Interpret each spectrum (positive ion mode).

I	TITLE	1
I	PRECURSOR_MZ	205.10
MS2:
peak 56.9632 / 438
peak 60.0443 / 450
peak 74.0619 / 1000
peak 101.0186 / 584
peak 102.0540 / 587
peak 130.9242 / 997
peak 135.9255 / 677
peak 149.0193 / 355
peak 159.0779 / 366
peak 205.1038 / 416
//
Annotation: Likely inorganic or metal-containing ion. A better scan would help confirm this. (p = 0.78). It comes off at 1.4 min.

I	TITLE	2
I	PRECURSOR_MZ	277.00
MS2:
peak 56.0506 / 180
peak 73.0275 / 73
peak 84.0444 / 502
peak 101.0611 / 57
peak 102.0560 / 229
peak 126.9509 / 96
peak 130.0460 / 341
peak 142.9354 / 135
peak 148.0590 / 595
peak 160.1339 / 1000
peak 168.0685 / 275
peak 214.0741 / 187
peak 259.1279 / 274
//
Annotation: Likely inorganic or metal-containing ion. A better scan would help confirm this. (p = 0.78). It comes off at 1.4 min.

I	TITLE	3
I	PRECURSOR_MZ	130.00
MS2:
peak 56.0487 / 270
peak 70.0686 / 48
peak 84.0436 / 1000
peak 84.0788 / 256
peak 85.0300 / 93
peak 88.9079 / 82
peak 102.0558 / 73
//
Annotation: Likely inorganic or metal-containing ion. A better scan would help confirm this. (p = 0.78). It comes off at 1.4 min.

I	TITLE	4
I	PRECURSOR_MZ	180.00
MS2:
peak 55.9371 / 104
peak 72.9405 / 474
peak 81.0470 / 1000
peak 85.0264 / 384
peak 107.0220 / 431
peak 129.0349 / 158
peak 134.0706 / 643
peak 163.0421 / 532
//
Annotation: Likely inorganic or metal-containing ion. A better scan would help confirm this. (p = 0.78). It comes off at 1.4 min.

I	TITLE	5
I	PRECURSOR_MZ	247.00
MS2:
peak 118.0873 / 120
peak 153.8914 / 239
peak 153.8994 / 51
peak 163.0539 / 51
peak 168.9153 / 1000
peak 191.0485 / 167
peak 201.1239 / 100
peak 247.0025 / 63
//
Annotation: Likely inorganic or metal-containing ion. A better scan would help confirm this. (p = 0.78). It comes off at 1.4 min.

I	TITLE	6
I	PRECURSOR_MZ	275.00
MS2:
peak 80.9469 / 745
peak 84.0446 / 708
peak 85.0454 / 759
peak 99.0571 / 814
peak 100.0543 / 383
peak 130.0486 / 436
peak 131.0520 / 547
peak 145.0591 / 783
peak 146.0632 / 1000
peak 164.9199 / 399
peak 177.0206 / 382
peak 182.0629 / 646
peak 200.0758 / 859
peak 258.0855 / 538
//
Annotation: Likely inorganic or metal-containing ion. A better scan would help confirm this. (p = 0.78). It comes off at 1.4 min.

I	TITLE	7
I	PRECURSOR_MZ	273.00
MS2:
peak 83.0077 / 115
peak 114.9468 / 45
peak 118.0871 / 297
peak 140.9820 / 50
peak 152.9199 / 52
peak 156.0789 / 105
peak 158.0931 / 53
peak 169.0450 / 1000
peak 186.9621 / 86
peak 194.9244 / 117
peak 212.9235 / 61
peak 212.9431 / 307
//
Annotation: Likely inorganic or metal-containing ion. A better scan would help confirm this. (p = 0.78) The spectrum may be mixed. It comes off at 1.4 min.

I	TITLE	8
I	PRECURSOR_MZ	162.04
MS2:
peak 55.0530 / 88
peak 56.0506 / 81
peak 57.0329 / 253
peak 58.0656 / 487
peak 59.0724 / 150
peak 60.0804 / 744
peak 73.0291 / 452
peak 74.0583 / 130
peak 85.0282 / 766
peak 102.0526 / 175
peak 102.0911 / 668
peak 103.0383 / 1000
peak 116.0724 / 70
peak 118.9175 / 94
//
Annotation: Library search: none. No formula scored well. Fragments with one fitting formula: 85.0282 C4H5O2+, 58.0656 C3H8N+. It comes off at 1.4 min.

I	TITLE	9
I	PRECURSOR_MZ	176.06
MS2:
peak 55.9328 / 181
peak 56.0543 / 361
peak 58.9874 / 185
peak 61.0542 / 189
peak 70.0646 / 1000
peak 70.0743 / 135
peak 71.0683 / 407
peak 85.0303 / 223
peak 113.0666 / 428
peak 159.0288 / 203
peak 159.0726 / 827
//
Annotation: Likely inorganic or metal-containing ion. A better scan would help confirm this. (p = 0.78). It comes off at 1.4 min.

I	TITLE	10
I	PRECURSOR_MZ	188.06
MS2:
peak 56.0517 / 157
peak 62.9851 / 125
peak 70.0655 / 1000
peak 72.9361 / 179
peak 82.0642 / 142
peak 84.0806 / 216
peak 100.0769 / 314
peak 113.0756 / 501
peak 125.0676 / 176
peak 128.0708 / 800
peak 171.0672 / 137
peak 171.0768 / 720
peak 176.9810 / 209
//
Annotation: Likely inorganic or metal-containing ion. A better scan would help confirm this. (p = 0.78). It comes off at 1.4 min.

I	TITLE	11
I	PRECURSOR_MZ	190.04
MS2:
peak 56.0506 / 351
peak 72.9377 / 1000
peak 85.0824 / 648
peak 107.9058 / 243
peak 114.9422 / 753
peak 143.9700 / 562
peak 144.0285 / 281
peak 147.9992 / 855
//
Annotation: Likely inorganic or metal-containing ion. A better scan would help confirm this. (p = 0.78). It comes off at 1.4 min.

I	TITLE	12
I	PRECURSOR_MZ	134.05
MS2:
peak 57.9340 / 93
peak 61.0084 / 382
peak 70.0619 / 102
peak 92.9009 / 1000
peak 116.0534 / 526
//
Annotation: Likely inorganic or metal-containing ion. A better scan would help confirm this. (p = 0.78). It comes off at 1.4 min.

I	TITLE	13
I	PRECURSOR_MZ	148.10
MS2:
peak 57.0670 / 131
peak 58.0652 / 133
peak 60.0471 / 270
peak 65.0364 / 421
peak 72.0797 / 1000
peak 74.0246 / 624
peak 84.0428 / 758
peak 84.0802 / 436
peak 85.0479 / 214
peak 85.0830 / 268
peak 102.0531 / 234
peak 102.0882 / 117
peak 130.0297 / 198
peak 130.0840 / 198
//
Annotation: Likely inorganic or metal-containing ion. A better scan would help confirm this. (p = 0.78). It comes off at 1.4 min.

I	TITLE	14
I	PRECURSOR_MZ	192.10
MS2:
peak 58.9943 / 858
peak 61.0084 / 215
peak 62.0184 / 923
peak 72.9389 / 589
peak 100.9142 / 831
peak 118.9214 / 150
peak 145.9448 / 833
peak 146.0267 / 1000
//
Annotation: Likely inorganic or metal-containing ion. A better scan would help confirm this. (p = 0.78). It comes off at 1.4 min.

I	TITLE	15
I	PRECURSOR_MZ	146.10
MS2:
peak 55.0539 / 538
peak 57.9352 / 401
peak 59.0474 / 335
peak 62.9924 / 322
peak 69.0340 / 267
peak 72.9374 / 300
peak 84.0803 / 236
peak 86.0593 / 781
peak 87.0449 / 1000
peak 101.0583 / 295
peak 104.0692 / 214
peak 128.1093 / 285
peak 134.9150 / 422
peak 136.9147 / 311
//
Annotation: Likely inorganic or metal-containing ion. A better scan would help confirm this. (p = 0.78). It comes off at 1.4 min.

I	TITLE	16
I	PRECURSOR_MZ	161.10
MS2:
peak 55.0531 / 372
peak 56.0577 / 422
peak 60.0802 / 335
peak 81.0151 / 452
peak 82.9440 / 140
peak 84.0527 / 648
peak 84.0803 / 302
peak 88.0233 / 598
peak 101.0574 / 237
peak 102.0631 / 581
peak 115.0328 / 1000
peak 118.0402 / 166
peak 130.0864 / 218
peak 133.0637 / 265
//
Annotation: Likely inorganic or metal-containing ion. A better scan would help confirm this. (p = 0.78). It comes off at 1.4 min.

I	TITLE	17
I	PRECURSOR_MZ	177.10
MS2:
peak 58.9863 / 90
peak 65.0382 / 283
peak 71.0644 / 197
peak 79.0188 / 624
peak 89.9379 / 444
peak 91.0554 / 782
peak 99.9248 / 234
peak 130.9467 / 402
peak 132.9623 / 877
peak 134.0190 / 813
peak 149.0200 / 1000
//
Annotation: Likely inorganic or metal-containing ion. A better scan would help confirm this. (p = 0.78). It comes off at 1.4 min.

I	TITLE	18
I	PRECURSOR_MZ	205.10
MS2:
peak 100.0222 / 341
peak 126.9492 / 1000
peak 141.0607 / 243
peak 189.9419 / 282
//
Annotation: Likely inorganic or metal-containing ion. A better scan would help confirm this. (p = 0.78). It comes off at 1.5 min.

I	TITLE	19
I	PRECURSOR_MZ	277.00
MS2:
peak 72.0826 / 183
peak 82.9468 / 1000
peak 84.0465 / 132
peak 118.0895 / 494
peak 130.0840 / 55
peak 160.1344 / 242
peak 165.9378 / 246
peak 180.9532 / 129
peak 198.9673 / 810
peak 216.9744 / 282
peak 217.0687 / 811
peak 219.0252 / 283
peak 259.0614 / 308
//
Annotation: Likely inorganic or metal-containing ion. A better scan would help confirm this. (p = 0.78). It comes off at 1.5 min.

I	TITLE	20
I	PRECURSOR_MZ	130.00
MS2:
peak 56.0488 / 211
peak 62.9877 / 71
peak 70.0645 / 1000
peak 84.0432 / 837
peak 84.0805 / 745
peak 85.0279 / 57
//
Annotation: Likely inorganic or metal-containing ion. A better scan would help confirm this. (p = 0.78). It comes off at 1.5 min.

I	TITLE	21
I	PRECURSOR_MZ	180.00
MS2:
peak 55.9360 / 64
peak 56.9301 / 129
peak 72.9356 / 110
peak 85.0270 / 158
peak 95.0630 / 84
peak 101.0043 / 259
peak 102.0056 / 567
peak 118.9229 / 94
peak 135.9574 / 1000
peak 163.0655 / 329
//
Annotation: Likely inorganic or metal-containing ion. A better scan would help confirm this. (p = 0.78). It comes off at 1.5 min.

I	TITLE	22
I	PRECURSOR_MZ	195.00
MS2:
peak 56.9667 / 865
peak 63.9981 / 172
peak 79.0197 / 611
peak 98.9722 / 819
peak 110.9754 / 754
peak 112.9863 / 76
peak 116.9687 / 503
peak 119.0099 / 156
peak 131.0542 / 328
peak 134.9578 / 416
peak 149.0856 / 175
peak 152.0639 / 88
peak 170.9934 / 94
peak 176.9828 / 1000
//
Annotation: Likely inorganic or metal-containing ion. A better scan would help confirm this. (p = 0.78). It comes off at 1.5 min.

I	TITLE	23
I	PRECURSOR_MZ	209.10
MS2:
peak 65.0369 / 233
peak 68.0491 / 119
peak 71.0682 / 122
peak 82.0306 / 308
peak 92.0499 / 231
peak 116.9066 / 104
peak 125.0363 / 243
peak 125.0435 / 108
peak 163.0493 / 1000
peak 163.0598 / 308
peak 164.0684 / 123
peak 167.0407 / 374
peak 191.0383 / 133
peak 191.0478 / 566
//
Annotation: Likely inorganic or metal-containing ion. A better scan would help confirm this. (p = 0.78). It comes off at 1.5 min.

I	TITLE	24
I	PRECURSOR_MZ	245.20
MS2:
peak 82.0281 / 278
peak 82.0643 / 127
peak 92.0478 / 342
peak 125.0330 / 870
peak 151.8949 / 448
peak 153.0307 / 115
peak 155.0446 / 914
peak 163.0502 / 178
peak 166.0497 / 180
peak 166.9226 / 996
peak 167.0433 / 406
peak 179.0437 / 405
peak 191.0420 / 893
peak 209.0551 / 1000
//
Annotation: Likely inorganic or metal-containing ion. A better scan would help confirm this. (p = 0.78). It comes off at 1.5 min.

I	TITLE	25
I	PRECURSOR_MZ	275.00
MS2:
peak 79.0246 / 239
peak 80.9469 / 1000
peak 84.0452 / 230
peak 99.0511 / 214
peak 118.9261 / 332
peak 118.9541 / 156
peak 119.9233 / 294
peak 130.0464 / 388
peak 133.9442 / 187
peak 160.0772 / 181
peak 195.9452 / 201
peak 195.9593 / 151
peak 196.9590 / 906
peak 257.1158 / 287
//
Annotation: Likely inorganic or metal-containing ion. A better scan would help confirm this. (p = 0.78) The spectrum may be mixed. It comes off at 1.5 min.

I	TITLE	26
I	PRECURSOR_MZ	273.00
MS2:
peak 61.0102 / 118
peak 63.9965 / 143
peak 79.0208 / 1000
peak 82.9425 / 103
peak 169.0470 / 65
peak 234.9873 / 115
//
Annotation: Likely inorganic or metal-containing ion. A better scan would help confirm this. (p = 0.78). It comes off at 1.5 min.

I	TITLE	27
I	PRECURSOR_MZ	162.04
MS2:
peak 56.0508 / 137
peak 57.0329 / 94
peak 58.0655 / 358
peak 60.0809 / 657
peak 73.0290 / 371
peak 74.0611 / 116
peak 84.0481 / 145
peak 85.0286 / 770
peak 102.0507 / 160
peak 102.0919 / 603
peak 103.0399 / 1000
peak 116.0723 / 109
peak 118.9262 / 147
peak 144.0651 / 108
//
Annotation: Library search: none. No formula scored well. Fragments with one fitting formula: 85.0286 C4H5O2+, 58.0655 C3H8N+. It comes off at 1.5 min.

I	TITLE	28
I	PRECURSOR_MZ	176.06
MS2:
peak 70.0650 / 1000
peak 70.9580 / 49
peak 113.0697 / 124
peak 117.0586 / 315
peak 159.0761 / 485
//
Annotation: Likely inorganic or metal-containing ion. A better scan would help confirm this. (p = 0.78). It comes off at 1.5 min.

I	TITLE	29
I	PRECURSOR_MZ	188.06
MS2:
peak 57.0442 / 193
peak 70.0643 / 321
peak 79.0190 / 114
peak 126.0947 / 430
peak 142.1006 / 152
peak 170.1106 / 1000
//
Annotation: Likely inorganic or metal-containing ion. A better scan would help confirm this. (p = 0.78). It comes off at 1.5 min.

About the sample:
Source: Mus musculus
MS platform: ABI Sciex 5600 TripleTOF
This injection: genotype: Ahr heterozygous (Ahr+/-); treatment: none (chow diet); material: serum; chromatography: Reversed phase; ACQUITY UPLC BEH C18 (100 x 2.1mm,1.7um)
Study: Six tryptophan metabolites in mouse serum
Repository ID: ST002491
